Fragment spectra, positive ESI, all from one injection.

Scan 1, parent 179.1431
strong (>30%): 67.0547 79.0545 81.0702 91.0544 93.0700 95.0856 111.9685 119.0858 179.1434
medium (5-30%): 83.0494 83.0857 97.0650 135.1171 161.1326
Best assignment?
Ion formula C12H19O+; adduct and structure open. Retention time: 5.4 min.
Annotated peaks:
67.0547 = C5H7+
79.0545 = C6H7+
81.0702 = C6H9+ loss of C6H10O
83.0494 = C5H7O+ loss of C7H12
83.0857 = C6H11+ loss of C6H8O
91.0544 = C7H7+ loss of C5H12O
93.0700 = C7H9+ loss of C5H10O
95.0856 = C7H11+ loss of C5H8O
97.0650 = C6H9O+ loss of C6H10
119.0858 = C9H11+ loss of C3H8O
161.1326 = C12H17+ loss of H2O
179.1434 = C12H19O+ precursor

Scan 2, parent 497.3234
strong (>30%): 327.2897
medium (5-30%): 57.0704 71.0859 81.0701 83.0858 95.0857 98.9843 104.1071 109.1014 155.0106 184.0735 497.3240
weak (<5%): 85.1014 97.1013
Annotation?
Ion formula probably C29H46NaO5+. Another ion of the same compound would help confirm this. Retention time: 5.5 min.
Annotated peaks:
57.0704 = C4H9+
71.0859 = C5H11+
81.0701 = C6H9+
83.0858 = C6H11+
85.1014 = C6H13+
95.0857 = C7H11+
97.1013 = C7H13+
109.1014 = C8H13+
184.0735 = C9H12O4+•
327.2897 = C20H39O3+
497.3240 = C29H46NaO5+ precursor

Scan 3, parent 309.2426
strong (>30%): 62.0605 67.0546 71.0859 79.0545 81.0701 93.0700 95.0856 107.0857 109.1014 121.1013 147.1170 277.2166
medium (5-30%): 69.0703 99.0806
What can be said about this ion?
Ion formula C19H33O3+; adduct and structure open. Retention time: 5.5 min.
Annotated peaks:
67.0546 = C5H7+
69.0703 = C5H9+
71.0859 = C5H11+
79.0545 = C6H7+
81.0701 = C6H9+
93.0700 = C7H9+
95.0856 = C7H11+
99.0806 = C6H11O+
107.0857 = C8H11+
109.1014 = C8H13+
147.1170 = C11H15+
277.2166 = C18H29O2+ loss of CH4O

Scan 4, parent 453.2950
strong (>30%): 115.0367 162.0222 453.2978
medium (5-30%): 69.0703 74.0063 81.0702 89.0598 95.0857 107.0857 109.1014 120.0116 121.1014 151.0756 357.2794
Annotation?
Small ions: 151.0756 C9H11O2+, 109.1014 C8H13+, 107.0857 C8H11+, 95.0857 C7H11+, 89.0598 C4H9O2+, 81.0702 C6H9+, 69.0703 C5H9+. Retention time: 5.5 min.

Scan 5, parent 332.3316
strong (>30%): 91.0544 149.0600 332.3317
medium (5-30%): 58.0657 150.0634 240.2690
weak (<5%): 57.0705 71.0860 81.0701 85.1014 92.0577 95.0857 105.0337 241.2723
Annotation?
Ion formula C23H42N+; adduct and structure open. Likely class: Benzene and substituted derivatives. Retention time: 5.5 min.
Annotated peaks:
57.0705 = C4H9+
58.0657 = C3H8N+
71.0860 = C5H11+
81.0701 = C6H9+
91.0544 = C7H7+
95.0857 = C7H11+
240.2690 = C16H34N+ loss of C7H8
332.3317 = C23H42N+ precursor

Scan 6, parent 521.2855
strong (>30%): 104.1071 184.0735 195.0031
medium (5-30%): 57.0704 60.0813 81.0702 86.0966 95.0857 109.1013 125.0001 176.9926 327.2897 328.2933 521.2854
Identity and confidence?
Small ions: 109.1013 C8H13+, 104.1071 C5H14NO+, 95.0857 C7H11+, 86.0966 C5H12N+, 81.0702 C6H9+, 60.0813 C3H10N+, 57.0704 C4H9+. Retention time: 5.5 min.

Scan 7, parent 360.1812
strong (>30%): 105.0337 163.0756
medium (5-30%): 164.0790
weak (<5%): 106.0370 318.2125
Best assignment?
Tentatively Di(propylene glycol) dibenzoate, CC(COCC(C)OC(=O)c1ccccc1)OC(=O)c1ccccc1 (C20H22O5, [M+NH4]+). Likely class: Benzene and substituted derivatives. Retention time: 5.5 min.
Chance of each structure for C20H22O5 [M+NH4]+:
Di(propylene glycol) dibenzoate, CC(COCC(C)OC(=O)c1ccccc1)OC(=O)c1ccccc1 (63%)
2-(2-benzoyloxypropoxy)propyl benzoate, CC(COC(=O)c1ccccc1)OCC(C)OC(=O)c1ccccc1 (14%)
2-(1-benzoyloxypropan-2-yloxy)propyl benzoate, CC(COC(=O)c1ccccc1)OC(C)COC(=O)c1ccccc1 (6%)
3-(3-benzoyloxypropoxy)propyl benzoate, O=C(OCCCOCCCOC(=O)c1ccccc1)c1ccccc1 (4%)
none of these (13%)
Annotated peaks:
105.0337 = C7H5O+
163.0756 = C10H11O2+

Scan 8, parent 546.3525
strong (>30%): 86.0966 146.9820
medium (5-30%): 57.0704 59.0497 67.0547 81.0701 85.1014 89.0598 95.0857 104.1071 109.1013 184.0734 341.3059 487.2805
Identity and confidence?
Likely formula C26H54NO7P ([M+Na]+, ion C26H54NNaO7P+). Likely class: Glycerophospholipids. Retention time: 5.5 min.
Annotated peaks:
57.0704 = C4H9+
59.0497 = C3H7O+
67.0547 = C5H7+
81.0701 = C6H9+
85.1014 = C6H13+
86.0966 = C5H12N+
95.0857 = C7H11+
104.1071 = C5H14NO+
109.1013 = C8H13+
146.9820 = C2H5NaO4P+
341.3059 = C21H41O3+
487.2805 = C23H45NaO7P+ loss of C3H9N

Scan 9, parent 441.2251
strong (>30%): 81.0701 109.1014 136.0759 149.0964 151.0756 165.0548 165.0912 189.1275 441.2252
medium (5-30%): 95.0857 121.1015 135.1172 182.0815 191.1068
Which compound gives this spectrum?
Small ions: 165.0912 C10H13O2+, 151.0756 C9H11O2+, 149.0964 C10H13O+, 136.0759 C8H10NO+, 109.1014 C8H13+, 95.0857 C7H11+, 81.0701 C6H9+. Retention time: 5.5 min.

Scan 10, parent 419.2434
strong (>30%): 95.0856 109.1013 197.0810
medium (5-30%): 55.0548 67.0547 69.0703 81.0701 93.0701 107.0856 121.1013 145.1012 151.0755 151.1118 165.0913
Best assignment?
Ion formula probably C24H35O6+. Retention time: 5.6 min.
Annotated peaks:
55.0548 = C4H7+
67.0547 = C5H7+
69.0703 = C5H9+
81.0701 = C6H9+
93.0701 = C7H9+
95.0856 = C7H11+
107.0856 = C8H11+
109.1013 = C8H13+
145.1012 = C11H13+
151.0755 = C9H11O2+
151.1118 = C10H15O+
165.0913 = C10H13O2+
197.0810 = C10H13O4+

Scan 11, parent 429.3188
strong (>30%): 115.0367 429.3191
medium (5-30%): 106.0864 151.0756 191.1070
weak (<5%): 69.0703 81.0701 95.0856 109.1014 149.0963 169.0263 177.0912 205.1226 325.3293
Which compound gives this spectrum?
Likely formula C22H46O6 ([M+Na]+, ion C22H46NaO6+). This scan alone may not settle the call. Retention time: 5.6 min.
Annotated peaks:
69.0703 = C5H9+
81.0701 = C6H9+
95.0856 = C7H11+
109.1014 = C8H13+
115.0367 = C3H8NaO3+
149.0963 = C10H13O+
151.0756 = C9H11O2+
429.3191 = C22H46NaO6+ precursor

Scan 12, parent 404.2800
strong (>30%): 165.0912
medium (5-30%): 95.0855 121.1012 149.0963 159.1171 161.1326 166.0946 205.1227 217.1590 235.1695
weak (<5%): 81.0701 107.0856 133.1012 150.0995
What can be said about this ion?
Tentatively 9'-Carboxy-alpha-tocotrienol, CC(=CCCC1(C)CCc2c(C)c(O)c(C)c(C)c2O1)CCC=C(C)C(=O)O (C24H34O4, [M+NH4]+). Retention time: 5.6 min.
Chance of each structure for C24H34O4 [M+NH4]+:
9'-Carboxy-alpha-tocotrienol, CC(=CCCC1(C)CCc2c(C)c(O)c(C)c(C)c2O1)CCC=C(C)C(=O)O (53%)
none of these (47%)
Annotated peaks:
81.0701 = C6H9+
95.0855 = C7H11+
107.0856 = C8H11+
149.0963 = C10H13O+
159.1171 = C12H15+
161.1326 = C12H17+
165.0912 = C10H13O2+
205.1227 = C13H17O2+
217.1590 = C15H21O+
235.1695 = C15H23O2+

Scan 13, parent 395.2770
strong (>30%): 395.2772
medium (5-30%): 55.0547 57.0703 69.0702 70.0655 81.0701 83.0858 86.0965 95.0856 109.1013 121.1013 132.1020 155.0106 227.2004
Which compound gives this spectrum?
Small ions: 132.1020 C6H14NO2+, 109.1013 C8H13+, 95.0856 C7H11+, 86.0965 C5H12N+, 83.0858 C6H11+, 81.0701 C6H9+, 70.0655 C4H8N+, 69.0702 C5H9+, 57.0703 C4H9+, 55.0547 C4H7+. Retention time: 5.6 min.

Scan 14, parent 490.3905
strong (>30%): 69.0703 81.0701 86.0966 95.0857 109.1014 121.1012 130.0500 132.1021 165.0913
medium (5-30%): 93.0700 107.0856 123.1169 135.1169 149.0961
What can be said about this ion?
[M+H]+ of C30H51NO4; a weak lead is CC(C)CC(NC1CCC2(C)C(CCC3C2CCC2(C)C(C(C)CCC(=O)O)CCC32)C1)C(=O)O or something close to it. Retention time: 5.6 min.
Annotated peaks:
69.0703 = C5H9+
81.0701 = C6H9+
86.0966 = C5H12N+
93.0700 = C7H9+
95.0857 = C7H11+
107.0856 = C8H11+
109.1014 = C8H13+
123.1169 = C9H15+
130.0500 = C5H8NO3+
132.1021 = C6H14NO2+
149.0961 = C10H13O+
165.0913 = C10H13O2+

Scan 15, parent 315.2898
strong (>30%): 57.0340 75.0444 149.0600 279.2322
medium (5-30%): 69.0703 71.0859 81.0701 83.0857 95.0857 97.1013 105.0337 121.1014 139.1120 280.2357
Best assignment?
Likely formula C19H38O3 ([M+H]+, ion C19H39O3+). Retention time: 5.6 min.
Annotated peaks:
57.0340 = C3H5O+
69.0703 = C5H9+
71.0859 = C5H11+
75.0444 = C3H7O2+
81.0701 = C6H9+
83.0857 = C6H11+
95.0857 = C7H11+
97.1013 = C7H13+
139.1120 = C9H15O+

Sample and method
Sample origin: Mus musculus
MS platform: Q Exactive
Method: C18 positive mode DDA Q Exactive
Material: feces
Dataset: Maternal Infant Mouse Antibiotics
MassIVE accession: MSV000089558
